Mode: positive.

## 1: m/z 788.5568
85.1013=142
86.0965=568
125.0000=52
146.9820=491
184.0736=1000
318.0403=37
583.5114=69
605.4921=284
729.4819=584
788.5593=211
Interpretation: Best ion formula, uncertain: C44H80NNaO7P+. Class: Glycerophospholipids.
Fragment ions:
  m/z 85.1013 C6H13+
  m/z 86.0965 C5H12N+
  m/z 146.9820 C2H5NaO4P+
  m/z 583.5114 C39H67O3+
  m/z 729.4819 C41H71NaO7P+ (loss of C3H9N)
  m/z 788.5593 C44H80NNaO7P+ (precursor)

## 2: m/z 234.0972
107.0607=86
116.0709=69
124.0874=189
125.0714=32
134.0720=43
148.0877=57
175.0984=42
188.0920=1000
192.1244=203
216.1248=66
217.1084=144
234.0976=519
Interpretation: Best ion formula, uncertain: C9H16NO6+.
Fragment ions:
  m/z 116.0709 C5H10NO2+ (loss of C4H6O4)
  m/z 188.0920 C8H14NO4+ (loss of CH2O2)
  m/z 234.0976 C9H16NO6+ (precursor)

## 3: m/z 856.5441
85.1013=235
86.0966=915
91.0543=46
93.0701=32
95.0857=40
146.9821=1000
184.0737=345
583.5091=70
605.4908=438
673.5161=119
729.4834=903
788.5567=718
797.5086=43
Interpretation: Small ions: 86.0966 C5H12N+, 85.1013 C6H13+. Formula: undetermined. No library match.

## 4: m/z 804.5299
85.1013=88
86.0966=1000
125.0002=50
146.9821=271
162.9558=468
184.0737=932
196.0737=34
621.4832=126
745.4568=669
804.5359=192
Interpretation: Precursor loses C3H9N to 745.4568. Small ions: 86.0966 C5H12N+, 85.1013 C6H13+. Formula: undetermined. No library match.

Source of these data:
Mass spectrometer: Q Exactive
Preparation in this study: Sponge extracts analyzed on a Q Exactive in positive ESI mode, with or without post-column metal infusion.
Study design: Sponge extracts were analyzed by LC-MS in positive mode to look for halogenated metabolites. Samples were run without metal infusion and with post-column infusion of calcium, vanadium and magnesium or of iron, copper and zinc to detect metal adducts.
Material: sponge extract
Method: positive mode, no metal infusion
Dataset: 06102022 QE pos-mode
